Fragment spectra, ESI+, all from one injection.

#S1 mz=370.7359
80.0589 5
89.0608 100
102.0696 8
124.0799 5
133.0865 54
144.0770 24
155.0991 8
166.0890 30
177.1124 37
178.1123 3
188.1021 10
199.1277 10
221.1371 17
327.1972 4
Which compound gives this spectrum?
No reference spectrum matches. Formula: undetermined. By mass alone: 144.0770 C5H10N3O2+, 133.0865 C6H13O3+, 89.0608 C4H9O2+. Observed at 4.7 min.

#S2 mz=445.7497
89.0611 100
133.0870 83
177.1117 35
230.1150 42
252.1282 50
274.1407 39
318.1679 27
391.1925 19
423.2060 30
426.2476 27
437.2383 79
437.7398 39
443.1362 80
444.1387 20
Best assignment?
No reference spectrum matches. Formula: undetermined. By mass alone: 133.0870 C6H13O3+. Observed at 4.8 min.

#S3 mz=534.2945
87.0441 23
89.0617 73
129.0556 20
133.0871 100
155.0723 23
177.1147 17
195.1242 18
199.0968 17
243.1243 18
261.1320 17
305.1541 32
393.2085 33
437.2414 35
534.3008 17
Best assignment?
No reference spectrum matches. Formula: undetermined. By mass alone: 133.0871 C6H13O3+, 129.0556 C6H9O3+, 87.0441 C4H7O2+. Observed at 4.8 min.

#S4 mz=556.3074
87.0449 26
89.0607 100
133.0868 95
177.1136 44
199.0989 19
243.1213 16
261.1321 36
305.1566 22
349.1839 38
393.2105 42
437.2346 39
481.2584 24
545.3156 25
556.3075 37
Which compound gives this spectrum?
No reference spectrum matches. Formula: undetermined. By mass alone: 133.0868 C6H13O3+, 89.0607 C4H9O2+, 87.0449 C4H7O2+. Observed at 4.9 min.

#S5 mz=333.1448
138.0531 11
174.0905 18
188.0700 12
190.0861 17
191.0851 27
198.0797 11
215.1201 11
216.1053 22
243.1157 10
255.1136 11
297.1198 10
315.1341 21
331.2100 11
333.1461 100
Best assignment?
Ion formula probably C17H21N2O5+. This ion alone may not settle the call. Observed at 4.9 min.

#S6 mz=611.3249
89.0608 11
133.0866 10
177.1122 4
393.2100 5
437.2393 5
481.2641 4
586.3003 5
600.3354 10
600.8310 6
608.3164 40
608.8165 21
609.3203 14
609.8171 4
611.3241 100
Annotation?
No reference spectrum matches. Formula: undetermined. By mass alone: 133.0866 C6H13O3+, 89.0608 C4H9O2+. Observed at 4.9 min.

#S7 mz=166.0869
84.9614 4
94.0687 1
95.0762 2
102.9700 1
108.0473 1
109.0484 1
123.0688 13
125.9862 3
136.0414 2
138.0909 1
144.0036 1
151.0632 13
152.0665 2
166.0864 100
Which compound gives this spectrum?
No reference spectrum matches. Formula candidates: C9H12NO2+, score 0.34. Observed at 5.4 min.

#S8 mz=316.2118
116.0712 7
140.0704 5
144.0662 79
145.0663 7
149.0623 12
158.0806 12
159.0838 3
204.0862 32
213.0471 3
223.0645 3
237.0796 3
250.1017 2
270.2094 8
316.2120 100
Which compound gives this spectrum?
Likely formula C16H29NO5 ([M+H]+, ion C16H30NO5+). A better scan would help confirm this. Observed at 5.6 min.
Annotated peaks: 316.2120: C16H30NO5+ (precursor); 145.0663: C10H9O+ (C6H21NO4 lost); 144.0662: C6H10NO3+ (C10H20O2 lost); 140.0704: C7H10NO2+ (C9H20O3 lost); 116.0712: C5H10NO2+

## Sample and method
Organism or sample type: Mus musculus
Mass spectrometer: maXis 4G
Study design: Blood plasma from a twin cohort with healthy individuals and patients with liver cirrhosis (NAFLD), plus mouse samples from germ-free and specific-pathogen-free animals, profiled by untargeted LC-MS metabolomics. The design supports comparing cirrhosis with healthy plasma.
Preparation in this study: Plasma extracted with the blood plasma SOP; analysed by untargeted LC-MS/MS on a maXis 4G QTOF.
Sample: group: germ-free mouse
Title: Nobel twin study blood plasma
MassIVE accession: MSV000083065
